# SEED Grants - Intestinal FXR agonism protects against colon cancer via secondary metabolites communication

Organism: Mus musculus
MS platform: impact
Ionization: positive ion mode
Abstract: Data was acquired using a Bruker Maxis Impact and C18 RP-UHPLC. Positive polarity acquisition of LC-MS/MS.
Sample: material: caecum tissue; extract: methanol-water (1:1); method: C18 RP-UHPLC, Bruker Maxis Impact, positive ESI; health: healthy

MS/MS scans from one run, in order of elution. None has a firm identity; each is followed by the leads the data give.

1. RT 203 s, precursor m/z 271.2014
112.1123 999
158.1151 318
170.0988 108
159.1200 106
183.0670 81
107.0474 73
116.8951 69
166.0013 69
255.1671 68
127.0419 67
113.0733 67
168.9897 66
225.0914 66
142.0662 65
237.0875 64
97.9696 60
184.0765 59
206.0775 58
Tentative composition C14H27N2O3+. Class: Carboxylic acids and derivatives. This scan alone may not settle the call. (p = 0.71).
Peak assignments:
- 112.1123: C7H14N+

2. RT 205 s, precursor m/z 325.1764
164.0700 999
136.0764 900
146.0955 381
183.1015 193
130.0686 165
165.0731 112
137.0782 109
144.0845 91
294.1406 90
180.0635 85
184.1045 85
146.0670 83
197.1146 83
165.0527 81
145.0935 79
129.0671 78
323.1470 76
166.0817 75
Small ions: 146.0955 C10H12N+.

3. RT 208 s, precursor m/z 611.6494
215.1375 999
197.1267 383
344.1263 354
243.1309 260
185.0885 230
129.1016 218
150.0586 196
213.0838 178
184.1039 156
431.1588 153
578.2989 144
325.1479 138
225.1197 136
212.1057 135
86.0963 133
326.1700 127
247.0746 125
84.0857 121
Small ions: 129.1016 C6H13N2O+, 86.0963 C5H12N+.

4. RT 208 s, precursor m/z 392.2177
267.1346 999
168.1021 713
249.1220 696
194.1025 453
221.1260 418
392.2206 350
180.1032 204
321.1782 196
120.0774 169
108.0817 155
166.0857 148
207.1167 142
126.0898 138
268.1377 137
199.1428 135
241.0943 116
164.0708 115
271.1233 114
Small ions: 168.1021 C9H14NO2+.

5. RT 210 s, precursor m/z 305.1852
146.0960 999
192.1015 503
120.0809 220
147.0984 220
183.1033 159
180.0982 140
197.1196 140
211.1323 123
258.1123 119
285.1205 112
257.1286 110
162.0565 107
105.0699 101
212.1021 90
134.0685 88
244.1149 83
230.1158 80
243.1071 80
Likely formula C17H24N2O3 ([M+H]+, ion C17H25N2O3+). This scan alone may not settle the call. (p = 0.70).
Peak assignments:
- 105.0699: C8H9+
- 120.0809: C8H10N+
- 146.0960: C10H12N+
- 183.1033: C13H13N+•
- 192.1015: C11H14NO2+
- 197.1196: C14H15N+•
- 211.1323: C12H19O3+
- 257.1286: C15H17N2O2+

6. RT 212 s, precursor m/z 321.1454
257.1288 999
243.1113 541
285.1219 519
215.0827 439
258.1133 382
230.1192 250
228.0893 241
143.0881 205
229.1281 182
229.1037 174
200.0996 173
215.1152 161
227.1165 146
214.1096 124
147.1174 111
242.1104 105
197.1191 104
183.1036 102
Tentative composition C16H21N2O5+. This scan alone may not settle the call.

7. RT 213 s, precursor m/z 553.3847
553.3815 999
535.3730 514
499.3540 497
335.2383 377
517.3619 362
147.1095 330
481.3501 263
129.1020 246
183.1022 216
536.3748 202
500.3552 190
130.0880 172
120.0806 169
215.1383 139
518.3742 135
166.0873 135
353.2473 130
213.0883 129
Ion formula C30H53N2O7+; adduct and structure open.

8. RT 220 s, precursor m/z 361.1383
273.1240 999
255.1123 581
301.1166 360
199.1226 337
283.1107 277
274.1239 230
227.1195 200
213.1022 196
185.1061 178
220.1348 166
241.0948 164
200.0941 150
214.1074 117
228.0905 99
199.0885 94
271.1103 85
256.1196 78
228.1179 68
Likely formula C18H20N2O6 ([M+H]+, ion C18H21N2O6+). (p = 0.84).
Peak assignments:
- 185.1061: C12H13N2+
- 199.1226: C13H15N2+
- 200.0941: C12H12N2O+•
- 213.1022: C13H13N2O+
- 214.1074: C10H16NO4+
- 241.0948: C11H15NO5+•
- 255.1123: C15H15N2O2+
- 301.1166: C16H17N2O4+

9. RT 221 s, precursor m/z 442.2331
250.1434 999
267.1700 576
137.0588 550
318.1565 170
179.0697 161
Tentative composition C24H32N3O5+. (p = 0.85).
Peak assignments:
- 137.0588: C8H9O2+
- 179.0697: C10H11O3+
- 250.1434: C14H20NO3+
- 267.1700: C14H23N2O3+
- 318.1565: C17H22N2O4+•

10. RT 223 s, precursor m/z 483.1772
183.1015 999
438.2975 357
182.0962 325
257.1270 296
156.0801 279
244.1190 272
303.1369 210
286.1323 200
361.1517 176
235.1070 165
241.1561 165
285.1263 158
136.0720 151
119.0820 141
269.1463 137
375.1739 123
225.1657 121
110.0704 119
Small ions: 156.0801 C11H10N+, 110.0704 C5H8N3+.

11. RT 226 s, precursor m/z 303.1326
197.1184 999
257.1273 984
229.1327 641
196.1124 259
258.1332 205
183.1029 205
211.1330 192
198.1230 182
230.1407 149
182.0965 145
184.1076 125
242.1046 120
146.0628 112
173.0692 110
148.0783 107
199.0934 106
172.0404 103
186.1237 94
Tentative composition C16H19N2O4+. This scan alone may not settle the call. (p = 0.50).
Peak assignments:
- 182.0965: C13H12N+
- 183.1029: C13H13N+•
- 196.1124: C14H14N+
- 197.1184: C14H15N+•
- 229.1327: C14H17N2O+
- 230.1407: C14H18N2O+•
- 242.1046: C14H14N2O2+•
- 257.1273: C15H17N2O2+

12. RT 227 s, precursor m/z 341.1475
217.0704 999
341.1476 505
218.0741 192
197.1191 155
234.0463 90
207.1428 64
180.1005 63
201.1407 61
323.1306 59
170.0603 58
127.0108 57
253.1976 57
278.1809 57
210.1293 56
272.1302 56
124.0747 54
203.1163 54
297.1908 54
Likely formula C17H22N2O4 ([M+Na]+, ion C17H22N2NaO4+). This ion alone may not settle the call. (p = 0.71).
Peak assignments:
- 124.0747: C7H10NO+
- 127.0108: C2H4N2NaO3+
- 170.0603: C11H8NO+
- 180.1005: C10H14NO2+
- 197.1191: C14H15N+•
- 217.0704: C10H12NNaO3+•
- 341.1476: C17H22N2NaO4+ precursor

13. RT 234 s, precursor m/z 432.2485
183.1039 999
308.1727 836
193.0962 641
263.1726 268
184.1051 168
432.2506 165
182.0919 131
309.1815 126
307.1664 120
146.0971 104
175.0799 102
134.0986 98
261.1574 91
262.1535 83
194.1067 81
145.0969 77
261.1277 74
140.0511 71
Small ions: 145.0969 C6H13N2O2+.

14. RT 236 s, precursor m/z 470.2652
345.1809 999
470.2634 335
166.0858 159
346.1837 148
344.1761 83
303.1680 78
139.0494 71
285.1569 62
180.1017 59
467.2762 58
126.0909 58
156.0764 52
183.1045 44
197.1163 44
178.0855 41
Small ions: 156.0764 C6H10N3O2+, 139.0494 C6H7N2O2+, 126.0909 C7H12NO+.

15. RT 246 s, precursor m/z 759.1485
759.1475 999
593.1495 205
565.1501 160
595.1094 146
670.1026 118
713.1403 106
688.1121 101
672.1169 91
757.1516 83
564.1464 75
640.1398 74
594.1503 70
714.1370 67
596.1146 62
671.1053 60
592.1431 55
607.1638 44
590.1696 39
Tentative formulas, best first: C26H36N2O22P+, score 0.12. Neutral losses: CH2O2 to 713.1403.

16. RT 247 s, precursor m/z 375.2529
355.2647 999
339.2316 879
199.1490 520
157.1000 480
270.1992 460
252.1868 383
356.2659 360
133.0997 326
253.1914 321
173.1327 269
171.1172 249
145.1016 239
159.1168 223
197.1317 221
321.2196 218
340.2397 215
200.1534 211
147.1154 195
Ion formula C23H35O4+; adduct and structure open.

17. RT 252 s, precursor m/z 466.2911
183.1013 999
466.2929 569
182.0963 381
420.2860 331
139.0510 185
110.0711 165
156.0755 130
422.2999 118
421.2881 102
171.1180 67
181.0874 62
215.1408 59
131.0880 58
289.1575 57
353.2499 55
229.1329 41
Neutral losses: CO2 to 422.2999, CH2O2 to 420.2860. Small ions: 110.0711 C5H8N3+. Possible markers: 110.0711 (histidine immonium).

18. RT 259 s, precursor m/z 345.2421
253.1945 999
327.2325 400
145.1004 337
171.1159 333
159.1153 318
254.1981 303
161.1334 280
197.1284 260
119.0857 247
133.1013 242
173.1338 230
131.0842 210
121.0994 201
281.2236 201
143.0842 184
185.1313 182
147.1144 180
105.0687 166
Ion formula C22H33O3+; adduct and structure open. This scan alone may not settle the call. (p = 0.98).
Ranked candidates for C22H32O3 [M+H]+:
- CC1C(=O)OC2CC3C4CCC5CC(=O)CCC5(C)C4CCC3(C)C21, p=0.04
- Ambiguanol, CC(=O)C12OC1(C)CC1C3CC=C4CC(O)CCC4(C)C3CCC12C, p=0.04
- Vespertilin, CC1C(=O)OC2CC3C4CC=C5CC(O)CCC5(C)C4CCC3(C)C21, p=0.03
- other, p=0.89
Peak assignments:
- 105.0687: C8H9+
- 119.0857: C9H11+
- 131.0842: C10H11+
- 133.1013: C10H13+
- 143.0842: C11H11+
- 145.1004: C11H13+
- 171.1159: C13H15+
- 185.1313: C14H17+
- 253.1945: C19H25+

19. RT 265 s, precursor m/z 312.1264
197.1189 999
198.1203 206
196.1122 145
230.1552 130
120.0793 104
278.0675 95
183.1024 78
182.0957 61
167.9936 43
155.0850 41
Tentative formulas, best first: C15H22NO4S+, score 0.29.

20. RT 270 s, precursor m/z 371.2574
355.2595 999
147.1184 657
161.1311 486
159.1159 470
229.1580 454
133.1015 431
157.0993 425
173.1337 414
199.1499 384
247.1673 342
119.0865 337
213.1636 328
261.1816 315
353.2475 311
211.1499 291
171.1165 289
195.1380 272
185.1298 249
Small ions: 171.1165 C13H15+, 159.1159 C12H15+.

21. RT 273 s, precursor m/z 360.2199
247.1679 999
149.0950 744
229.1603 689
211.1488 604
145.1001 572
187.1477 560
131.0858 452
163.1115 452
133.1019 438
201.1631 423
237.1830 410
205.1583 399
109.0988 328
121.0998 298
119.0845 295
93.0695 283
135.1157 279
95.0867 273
Tentative composition C18H34NO4S+. (p = 0.76).
Peak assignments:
- 93.0695: C7H9+
- 119.0845: C9H11+
- 131.0858: C10H11+
- 135.1157: C10H15+
- 145.1001: C11H13+
- 149.0950: C10H13O+
- 163.1115: C11H15O+
- 187.1477: C14H19+
- 201.1631: C15H21+
- 205.1583: C14H21O+
- 247.1679: C16H23O2+

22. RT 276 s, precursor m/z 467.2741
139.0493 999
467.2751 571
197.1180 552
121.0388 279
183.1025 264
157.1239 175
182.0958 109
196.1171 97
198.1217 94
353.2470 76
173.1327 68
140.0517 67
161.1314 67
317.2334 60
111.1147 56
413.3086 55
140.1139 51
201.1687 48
Small ions: 173.1327 C13H17+, 161.1314 C12H17+, 139.0493 C6H7N2O2+.

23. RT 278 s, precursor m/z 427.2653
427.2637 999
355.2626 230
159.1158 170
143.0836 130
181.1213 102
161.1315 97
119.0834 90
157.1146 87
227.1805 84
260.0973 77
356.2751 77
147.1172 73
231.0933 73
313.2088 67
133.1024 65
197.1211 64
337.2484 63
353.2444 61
Small ions: 161.1315 C12H17+, 159.1158 C12H15+.

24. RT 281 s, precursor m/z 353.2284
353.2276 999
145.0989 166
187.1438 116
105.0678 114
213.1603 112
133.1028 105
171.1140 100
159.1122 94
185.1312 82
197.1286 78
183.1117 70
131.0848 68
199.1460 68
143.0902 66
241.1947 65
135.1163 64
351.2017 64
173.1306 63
Small ions: 159.1122 C7H15N2O2+, 135.1163 C10H15+, 131.0848 C10H11+.

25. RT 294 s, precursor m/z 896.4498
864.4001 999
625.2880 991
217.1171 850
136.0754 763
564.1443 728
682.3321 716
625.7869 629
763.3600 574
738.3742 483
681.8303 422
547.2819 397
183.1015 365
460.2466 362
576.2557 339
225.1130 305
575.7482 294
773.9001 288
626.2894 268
Small ions: 136.0754 C8H10NO+. Possible markers: 136.0754 (tyrosine immonium).
